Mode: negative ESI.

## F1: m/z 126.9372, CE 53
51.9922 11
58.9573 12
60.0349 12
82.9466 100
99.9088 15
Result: Reads as inorganic or metal-containing ion. Confidence 0.65. RT 15.5 min.

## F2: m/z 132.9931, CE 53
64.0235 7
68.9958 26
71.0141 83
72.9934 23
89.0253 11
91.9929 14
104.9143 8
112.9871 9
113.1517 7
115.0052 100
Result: Fragments with one fitting formula: 71.0141 C3H3O2-. The spectrum may be mixed. RT 15.5 min.

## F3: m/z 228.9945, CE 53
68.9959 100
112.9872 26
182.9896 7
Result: Tentative composition C4H3F6O4-. Confidence 0.84. RT 15.5 min.
Peaks:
- 68.9959 CF3- (loss of C3H3F3O4)
- 182.9896 C3HF6O2- (loss of CH2O2)

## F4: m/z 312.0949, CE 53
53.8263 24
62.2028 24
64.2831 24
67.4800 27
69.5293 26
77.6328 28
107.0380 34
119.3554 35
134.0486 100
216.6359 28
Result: Tentative composition C11H14N5O6-. This scan alone may not settle the call. Some main peaks are unassigned, so the spectrum may be mixed. RT 15.5 min.

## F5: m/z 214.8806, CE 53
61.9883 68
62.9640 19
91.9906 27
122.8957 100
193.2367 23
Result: Reads as inorganic or metal-containing ion. This scan alone may not settle the call. Confidence 0.77. RT 15.5 min.

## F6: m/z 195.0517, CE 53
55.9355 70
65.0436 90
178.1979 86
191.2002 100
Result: Tentative composition C6H11O7-. This scan alone may not settle the call. Some main peaks are unassigned, so the spectrum may be mixed. RT 15.6 min.

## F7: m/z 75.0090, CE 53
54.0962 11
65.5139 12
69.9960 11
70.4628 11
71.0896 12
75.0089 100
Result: Composition C2H3O3-; not identified further. Possibly formed in the source. RT 15.6 min.

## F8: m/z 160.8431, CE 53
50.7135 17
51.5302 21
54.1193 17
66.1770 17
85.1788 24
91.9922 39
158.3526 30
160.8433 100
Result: Reads as inorganic or metal-containing ion. This scan alone may not settle the call. Confidence 0.78. RT 15.6 min.

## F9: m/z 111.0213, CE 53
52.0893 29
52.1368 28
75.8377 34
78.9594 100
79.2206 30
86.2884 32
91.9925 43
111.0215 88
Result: Reads as inorganic or metal-containing ion. This scan alone may not settle the call. Confidence 0.78. RT 15.6 min.

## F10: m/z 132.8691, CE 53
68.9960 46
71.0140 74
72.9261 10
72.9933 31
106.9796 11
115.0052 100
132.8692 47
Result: No annotation. The spectrum may be mixed. RT 15.6 min.

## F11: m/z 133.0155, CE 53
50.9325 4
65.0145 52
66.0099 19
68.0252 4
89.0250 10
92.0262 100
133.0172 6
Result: Tentative composition C5HN4O-. Some main peaks are unassigned, so the spectrum may be mixed. RT 15.7 min.

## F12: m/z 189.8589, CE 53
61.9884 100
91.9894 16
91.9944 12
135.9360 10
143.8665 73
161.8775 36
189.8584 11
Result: Reads as inorganic or metal-containing ion. This scan alone may not settle the call. Confidence 0.78. RT 15.7 min.

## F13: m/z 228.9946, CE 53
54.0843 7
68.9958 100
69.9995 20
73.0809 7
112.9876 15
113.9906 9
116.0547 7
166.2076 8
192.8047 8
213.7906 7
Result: Composition C4H3F6O4-; not identified further. Class: Organooxygen compounds. This scan alone may not settle the call. Confidence 0.96. RT 15.7 min.
Peaks:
- 68.9958 CF3- (loss of C3H3F3O4)

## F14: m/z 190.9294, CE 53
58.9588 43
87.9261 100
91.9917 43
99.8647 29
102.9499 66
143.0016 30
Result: Reads as inorganic or metal-containing ion. Confidence 0.80. RT 15.7 min.

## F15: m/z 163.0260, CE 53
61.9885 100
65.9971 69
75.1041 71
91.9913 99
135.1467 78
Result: Tentative composition C6H3N4O2-. The spectrum may be mixed. RT 15.7 min.

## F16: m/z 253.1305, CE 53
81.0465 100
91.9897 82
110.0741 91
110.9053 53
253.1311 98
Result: Tentatively CCNCCC(=O)NC(Cc1cnc[nH]1)C(=O)O or a related isomer (C11H18N4O3, [M-H]-). Confidence 0.64. RT 15.8 min.
Possible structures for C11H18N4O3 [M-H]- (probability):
- CCNCCC(=O)NC(Cc1cnc[nH]1)C(=O)O (0.07)
- valylhistidine, CC(C)C(N)C(=O)NC(Cc1cnc[nH]1)C(=O)O (0.07)
- NCCCCC(=O)NC(Cc1cnc[nH]1)C(=O)O (in silico) (0.03)
- something else (0.83)
Peaks:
- 81.0465 C4H5N2- (loss of C7H12N2O3)
- 253.1311 precursor

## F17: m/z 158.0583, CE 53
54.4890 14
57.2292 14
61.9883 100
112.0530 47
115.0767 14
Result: Tentative composition C3H13NO4P-. This scan alone may not settle the call. RT 15.8 min.

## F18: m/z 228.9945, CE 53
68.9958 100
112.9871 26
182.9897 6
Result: Tentative composition C4H3F6O4-. Confidence 0.84. RT 15.9 min.
Peaks:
- 68.9958 CF3- (loss of C3H3F3O4)
- 182.9897 C3HF6O2- (loss of CH2O2)

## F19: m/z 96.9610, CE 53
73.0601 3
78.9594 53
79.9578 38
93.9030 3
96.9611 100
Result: Reads as inorganic or metal-containing ion. Confidence 0.65. RT 15.9 min.

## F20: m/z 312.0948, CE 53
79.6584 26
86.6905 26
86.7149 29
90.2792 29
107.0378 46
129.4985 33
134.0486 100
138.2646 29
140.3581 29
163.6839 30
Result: Tentative composition C11H14N5O6-. Some main peaks are unassigned, so the spectrum may be mixed. RT 16.0 min.

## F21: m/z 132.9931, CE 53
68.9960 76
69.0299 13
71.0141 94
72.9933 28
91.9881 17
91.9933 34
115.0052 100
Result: Fragments with one fitting formula: 71.0141 C3H3O2-. The spectrum may be mixed. RT 16.0 min.

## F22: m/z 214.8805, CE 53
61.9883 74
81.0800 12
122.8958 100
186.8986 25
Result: Reads as inorganic or metal-containing ion. Confidence 0.80. RT 16.0 min.

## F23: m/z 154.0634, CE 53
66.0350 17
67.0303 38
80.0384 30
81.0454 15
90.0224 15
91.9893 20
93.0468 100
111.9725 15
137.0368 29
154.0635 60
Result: Losses from the precursor: NH3 to 137.0368. Fragments with one fitting formula: 67.0303 C3H3N2-, 66.0350 C4H4N-. RT 16.0 min.

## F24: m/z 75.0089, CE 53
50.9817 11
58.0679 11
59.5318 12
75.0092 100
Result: Composition C2H3O3-; not identified further. This scan alone may not settle the call. RT 16.0 min.

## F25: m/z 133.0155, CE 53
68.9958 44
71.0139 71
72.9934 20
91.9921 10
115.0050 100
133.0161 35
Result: Tentative composition C5HN4O-. This scan alone may not settle the call. RT 16.1 min.

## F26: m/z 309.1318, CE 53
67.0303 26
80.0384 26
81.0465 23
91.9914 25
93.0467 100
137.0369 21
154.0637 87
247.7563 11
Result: Tentative composition C12H17N6O4-. Confidence 0.84. RT 16.1 min.
Peaks:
- 67.0303 C3H3N2-
- 80.0384 C4H4N2-•
- 81.0465 C4H5N2-
- 93.0467 C5H5N2-
- 154.0637 C8H10O3-•

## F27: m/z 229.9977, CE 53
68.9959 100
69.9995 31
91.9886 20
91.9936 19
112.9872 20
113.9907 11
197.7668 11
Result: Tentative composition C4H3F6O4-. The selected precursor is its M+1 isotope peak. RT 16.1 min.

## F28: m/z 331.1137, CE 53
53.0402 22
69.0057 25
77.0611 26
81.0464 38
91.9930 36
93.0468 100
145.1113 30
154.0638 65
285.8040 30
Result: Tentative composition C12H16N6NaO4-. This ion alone may not settle the call. Confidence 0.82. RT 16.1 min.
Peaks:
- 53.0402 C4H5-
- 77.0611 C3H9O2-
- 81.0464 C4H5N2-
- 93.0468 C5H5N2-
- 154.0638 C9H9NNa- (loss of C3H7N5O4)

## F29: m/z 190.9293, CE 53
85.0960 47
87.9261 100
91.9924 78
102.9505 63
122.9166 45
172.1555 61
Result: Reads as inorganic or metal-containing ion. This scan alone may not settle the call. Confidence 0.78. RT 16.1 min.

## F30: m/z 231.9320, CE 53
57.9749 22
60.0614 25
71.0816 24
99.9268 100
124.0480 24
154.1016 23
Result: Reads as inorganic or metal-containing ion. This scan alone may not settle the call. Confidence 0.78. RT 16.2 min.

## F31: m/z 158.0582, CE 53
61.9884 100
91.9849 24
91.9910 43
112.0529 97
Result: Tentative composition C3H13NO4P-. Confidence 0.72. The spectrum may be mixed. RT 16.2 min.

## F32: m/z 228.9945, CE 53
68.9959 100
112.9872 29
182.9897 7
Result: Tentative composition C4H3F6O4-. Confidence 0.84. RT 16.3 min.
Peaks:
- 68.9959 CF3- (loss of C3H3F3O4)
- 182.9897 C3HF6O2- (loss of CH2O2)

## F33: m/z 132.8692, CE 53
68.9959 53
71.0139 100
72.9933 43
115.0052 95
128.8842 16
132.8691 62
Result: No confident match or formula. The spectrum may be mixed. RT 16.3 min.

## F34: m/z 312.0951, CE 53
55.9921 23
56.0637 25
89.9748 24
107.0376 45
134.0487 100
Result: Tentative composition C11H14N5O6-. Confidence 0.52. RT 16.4 min.
Possible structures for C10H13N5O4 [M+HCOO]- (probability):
- Adenosine, Nc1ncnc2c1ncn2C1OC(CO)C(O)C1O (0.30)
- something else (0.70)
Peaks:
- 107.0376 C6H5NO-•
- 134.0487 C7H6N2O-•

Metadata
Species: Mus musculus
Instrument: Thermo Q Exactive Orbitrap
Treatment: vehicle (saline)
Time: 4 h after injection
Material: duodenum intestinal content
This injection: treatment group: Vehicle; sample source: Intestinal content
Project: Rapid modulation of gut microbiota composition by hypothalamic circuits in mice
